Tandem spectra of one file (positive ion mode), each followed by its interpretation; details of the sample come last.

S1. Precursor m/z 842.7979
564.6438,"100" = C39H82N+
184.0730,"3"
842.8082,"2"
Call: Ion formula probably C55H104NO4+. This ion alone may not settle the call. (p = 0.61). RT = 10.8 min

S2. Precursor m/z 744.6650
603.5363,"100" = C42H69NO+•
369.3515,"84" = C27H45+
744.6666,"56" = C51H86NO2+ precursor
629.5457,"9"
367.3271,"6"
629.5172,"6"
629.5652,"6" = C45H73O+
716.8127,"6"
339.2961,"5"
308.2940,"5" = C20H38NO+
Call: Ion formula probably C51H86NO2+. (p = 0.72). RT = 10.9 min

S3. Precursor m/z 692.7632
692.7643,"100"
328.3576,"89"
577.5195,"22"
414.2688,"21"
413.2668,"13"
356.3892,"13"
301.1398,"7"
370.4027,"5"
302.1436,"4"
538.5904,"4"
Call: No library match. Formula candidates: C47H98NO+, score 0.56. Under C47H98NO+: fragment formulas: 538.5904 C36H76NO+, 370.4027 C24H52NO+, 356.3892 C23H50NO+, 328.3576 C21H46NO+. RT = 12.2 min

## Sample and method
Sample origin: Mus musculus
Sample: material: dorsal root ganglia; time: 24 weeks of age; treatment: high-fat diet plus streptozotocin, diet reversed to control; strain: C57BL/6
Study: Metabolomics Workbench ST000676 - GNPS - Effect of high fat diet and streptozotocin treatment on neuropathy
